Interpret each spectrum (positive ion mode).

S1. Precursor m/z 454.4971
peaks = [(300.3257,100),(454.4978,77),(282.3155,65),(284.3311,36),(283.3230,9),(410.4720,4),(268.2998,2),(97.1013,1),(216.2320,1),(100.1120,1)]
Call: C30H64NO+; most likely C30H64NO as [M]+. No structure assigned. (p = 0.78). Elutes at 69.0 min.
Assigned peaks: 454.4978: precursor; 300.3257: C19H42NO+ (loss of C11H22); 284.3311: C19H42N+ (loss of C11H22O); 282.3155: C19H40N+ (loss of C11H24O)

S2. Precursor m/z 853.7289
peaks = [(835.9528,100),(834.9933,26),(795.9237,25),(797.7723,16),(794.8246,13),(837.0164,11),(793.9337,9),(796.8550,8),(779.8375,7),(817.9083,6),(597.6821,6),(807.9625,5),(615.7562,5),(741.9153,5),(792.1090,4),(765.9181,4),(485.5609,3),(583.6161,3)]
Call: Ion formula probably C55H97O6+. A better scan would help confirm this. Elutes at 69.0 min.

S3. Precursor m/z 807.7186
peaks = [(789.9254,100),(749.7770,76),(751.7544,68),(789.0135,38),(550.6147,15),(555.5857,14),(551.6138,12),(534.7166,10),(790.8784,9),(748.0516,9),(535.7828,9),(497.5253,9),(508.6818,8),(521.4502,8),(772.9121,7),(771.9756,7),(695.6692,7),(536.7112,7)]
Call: Ion formula probably C49H95N2O6+. Another ion of the same compound would help confirm this. Elutes at 68.9 min.

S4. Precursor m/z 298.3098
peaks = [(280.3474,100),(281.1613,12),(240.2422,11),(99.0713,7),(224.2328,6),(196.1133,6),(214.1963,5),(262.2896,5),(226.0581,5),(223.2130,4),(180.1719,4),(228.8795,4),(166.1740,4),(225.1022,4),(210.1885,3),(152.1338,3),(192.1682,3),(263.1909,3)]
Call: Ion formula C19H40NO+; adduct and structure open. Elutes at 68.9 min.

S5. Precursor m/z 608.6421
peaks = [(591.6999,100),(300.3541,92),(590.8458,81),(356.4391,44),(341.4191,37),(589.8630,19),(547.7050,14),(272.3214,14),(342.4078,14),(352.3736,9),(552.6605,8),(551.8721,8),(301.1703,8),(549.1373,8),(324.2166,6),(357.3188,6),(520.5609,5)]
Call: Reads as inorganic or metal-containing ion. A better scan would help confirm this. (p = 0.67). Elutes at 69.1 min.

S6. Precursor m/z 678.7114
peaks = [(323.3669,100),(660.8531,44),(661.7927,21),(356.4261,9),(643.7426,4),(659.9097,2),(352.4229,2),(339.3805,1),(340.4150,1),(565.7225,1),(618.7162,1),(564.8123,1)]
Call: Ion formula probably C45H92NO2+. (p = 0.65). Elutes at 69.0 min.
Ranked candidates for C45H88O2 [M+NH4]+: 0.12 tricosyl docos-13-enoate, CCCCCCCCC=CCCCCCCCCCCCC(=O)OCCCCCCCCCCCCCCCCCCCCCCC; 0.06 20-methyldocosyl (E)-docos-13-enoate, CCCCCCCCC=CCCCCCCCCCCCC(=O)OCCCCCCCCCCCCCCCCCCCC(C)CC; 0.05 28-methyltriacontyl (Z)-tetradec-9-enoate, CCCCC=CCCCCCCCC(=O)OCCCCCCCCCCCCCCCCCCCCCCCCCCCC(C)CC; 0.77 none of these
Assigned peaks: 323.3669: C23H47+

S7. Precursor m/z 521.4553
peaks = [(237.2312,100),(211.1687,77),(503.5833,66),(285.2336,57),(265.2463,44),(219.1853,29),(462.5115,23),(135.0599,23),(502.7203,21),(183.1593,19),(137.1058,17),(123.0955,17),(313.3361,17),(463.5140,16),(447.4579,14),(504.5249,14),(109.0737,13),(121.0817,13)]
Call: Ion formula probably C33H61O4+. Elutes at 68.9 min.

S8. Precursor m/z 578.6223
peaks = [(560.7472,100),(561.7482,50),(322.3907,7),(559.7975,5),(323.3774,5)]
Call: Ion formula probably C39H80NO+. Elutes at 68.9 min.

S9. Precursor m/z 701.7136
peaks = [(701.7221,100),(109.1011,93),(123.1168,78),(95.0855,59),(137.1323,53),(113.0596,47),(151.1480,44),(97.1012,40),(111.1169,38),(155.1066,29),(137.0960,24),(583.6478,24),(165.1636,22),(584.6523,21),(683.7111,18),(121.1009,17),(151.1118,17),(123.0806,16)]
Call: By mass alone: 165.1636 C12H21+, 151.1480 C11H19+, 137.1323 C10H17+, 123.1168 C9H15+, 121.1009 C9H13+, 111.1169 C8H15+, 109.1011 C8H13+, 97.1012 C7H13+, 95.0855 C7H11+. Candidate ion formulas, none certain: C48H93O2+ (88% of fragment height). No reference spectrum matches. Elutes at 69.3 min.

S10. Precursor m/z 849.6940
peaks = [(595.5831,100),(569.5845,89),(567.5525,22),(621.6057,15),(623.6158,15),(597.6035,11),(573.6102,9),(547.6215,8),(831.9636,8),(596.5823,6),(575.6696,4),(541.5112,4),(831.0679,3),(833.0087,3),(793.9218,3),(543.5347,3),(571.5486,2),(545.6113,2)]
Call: Ion formula probably C53H94NaO6+. Elutes at 69.4 min.
Assigned peaks: 623.6158: C44H79O+; 595.5831: C42H75O+; 569.5845: C37H77O3+; 567.5525: C40H71O+

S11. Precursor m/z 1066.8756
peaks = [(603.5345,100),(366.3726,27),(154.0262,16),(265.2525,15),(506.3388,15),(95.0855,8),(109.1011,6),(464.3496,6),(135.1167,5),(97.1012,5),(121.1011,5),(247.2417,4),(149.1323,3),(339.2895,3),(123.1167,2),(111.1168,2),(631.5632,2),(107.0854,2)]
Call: By mass alone: 135.1167 C10H15+, 109.1011 C8H13+, 97.1012 C7H13+, 95.0855 C7H11+. Formula: undetermined. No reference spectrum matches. Elutes at 68.9 min.

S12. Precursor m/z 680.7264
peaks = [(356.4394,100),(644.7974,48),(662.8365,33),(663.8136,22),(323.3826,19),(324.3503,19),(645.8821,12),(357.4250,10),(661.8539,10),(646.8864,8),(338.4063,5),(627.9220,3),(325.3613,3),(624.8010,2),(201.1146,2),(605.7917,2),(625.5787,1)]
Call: Reads as inorganic or metal-containing ion. A better scan would help confirm this. (p = 0.78). Elutes at 69.0 min.

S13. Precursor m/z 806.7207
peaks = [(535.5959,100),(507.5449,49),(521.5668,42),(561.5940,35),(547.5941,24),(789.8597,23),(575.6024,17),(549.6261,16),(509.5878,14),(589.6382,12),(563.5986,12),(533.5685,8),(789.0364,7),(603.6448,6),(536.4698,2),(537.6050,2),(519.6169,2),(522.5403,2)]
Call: Ion formula C50H96NO6+; adduct and structure open. A better scan would help confirm this. Elutes at 69.4 min.

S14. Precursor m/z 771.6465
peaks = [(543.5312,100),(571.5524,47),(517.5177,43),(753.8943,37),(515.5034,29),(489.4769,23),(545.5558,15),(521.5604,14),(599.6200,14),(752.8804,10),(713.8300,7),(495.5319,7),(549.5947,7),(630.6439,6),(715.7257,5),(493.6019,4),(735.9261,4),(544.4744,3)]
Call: Ion formula C47H88NaO6+; adduct and structure open. A better scan would help confirm this. Elutes at 68.9 min.

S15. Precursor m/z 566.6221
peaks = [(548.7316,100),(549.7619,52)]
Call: Reads as inorganic or metal-containing ion. A better scan would help confirm this. (p = 0.77). Elutes at 69.1 min.

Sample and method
Organism or sample type: Homo sapiens
Instrument: LTQ Orbitrap Velos
Preparation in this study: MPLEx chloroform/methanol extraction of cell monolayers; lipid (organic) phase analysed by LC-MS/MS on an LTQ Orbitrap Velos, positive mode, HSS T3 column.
Treatment: mock infection
Method: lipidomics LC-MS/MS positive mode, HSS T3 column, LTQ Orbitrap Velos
Time: 36 h
Material: primary human airway epithelial cells
Study: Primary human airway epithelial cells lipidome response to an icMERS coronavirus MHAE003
